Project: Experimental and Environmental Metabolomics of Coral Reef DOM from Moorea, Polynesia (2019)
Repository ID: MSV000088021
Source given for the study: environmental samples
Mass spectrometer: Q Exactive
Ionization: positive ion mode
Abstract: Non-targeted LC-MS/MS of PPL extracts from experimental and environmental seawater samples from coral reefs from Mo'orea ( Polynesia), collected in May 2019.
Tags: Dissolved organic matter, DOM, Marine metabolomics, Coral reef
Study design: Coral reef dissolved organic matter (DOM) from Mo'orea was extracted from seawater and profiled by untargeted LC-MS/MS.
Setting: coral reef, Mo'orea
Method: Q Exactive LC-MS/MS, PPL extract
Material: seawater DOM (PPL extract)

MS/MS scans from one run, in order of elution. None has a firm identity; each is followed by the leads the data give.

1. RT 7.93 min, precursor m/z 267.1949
- INTENSE, 50-100%: 267.1941 [C16H27O3+ (precursor)]; 249.1294; 200.1561 [C15H20+•]
- MODERATE, 15-50%: 249.1850 [C16H25O2+ loss of H2O]; 213.1639 [C16H21+ loss of 3 H2O]; 193.0685; 191.1068; 189.1279 [C13H17O+ loss of C3H10O2]; 185.1324 [C14H17+ loss of C2H10O3]; 177.0733; 171.1169 [C13H15+ loss of C3H12O3]; 121.1012 [C9H13+]; 109.0648 [C7H9O+]; 99.0442 [C5H7O2+]; 75.1001
- FAINT, 0-15%: 249.1494; 231.1741 [C16H23O+ loss of 2 H2O]; 231.1391; 209.1174 [C12H17O3+ loss of C4H10]; 191.0889; 169.0860 [C9H13O3+ loss of C7H14]; 101.0599 [C5H9O2+]
Call: Tentative composition C16H27O3+. Estimated probability 0.72.

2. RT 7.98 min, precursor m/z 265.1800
- INTENSE, 50-100%: 265.1802 [C16H25O3+ (precursor)]; 192.1384; 187.1482 [C14H19+ loss of C2H6O3]
- MODERATE, 15-50%: 205.1589 [C14H21O+ loss of C2H4O2]; 145.1013 [C11H13+]; 133.1013 [C10H13+]; 131.0857 [C10H11+]; 119.0492 [C8H7O+]; 107.0856 [C8H11+]
- FAINT, 0-15%: 247.1699 [C16H23O2+ loss of H2O]; 247.1337; 233.1538 [C15H21O2+ loss of CH4O]; 215.1434 [C15H19O+ loss of CH6O2]; 205.1226 [C13H17O2+ loss of C3H8O]; 189.1276 [C13H17O+ loss of C3H8O2]; 159.1169 [C12H15+]; 147.1167 [C11H15+]; 121.1013 [C9H13+]; 119.0857 [C9H11+]; 105.0699 [C8H9+]; 95.0855 [C7H11+]; 81.0701 [C6H9+]
Call: Ion formula C16H25O3+; adduct and structure open. Estimated probability 1.00.

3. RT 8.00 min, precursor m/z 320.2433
- INTENSE, 50-100%: 303.1584; 228.2325 [C14H30NO+ loss of C2H4O4]; 158.1176 [C8H16NO2+]; 141.0547 [C7H9O3+]; 140.1071 [C8H14NO+]; 131.0704 [C6H11O3+]; 128.1436 [C8H18N+]; 91.0543 [C7H7+]
- MODERATE, 15-50%: 285.1496; 257.1549; 249.1490; 199.1331; 191.1068; 163.1331 [C8H19O3+]; 123.0807 [C8H11O+]; 113.0598 [C6H9O2+]; 109.0649 [C7H9O+]; 99.0442 [C5H7O2+]; 97.1013 [C7H13+]; 95.0856 [C7H11+]; 95.0492 [C6H7O+]; 81.0701 [C6H9+]
Call: Tentative composition C16H34NO5+. Another ion of the same compound would help confirm this. Estimated probability 0.88.
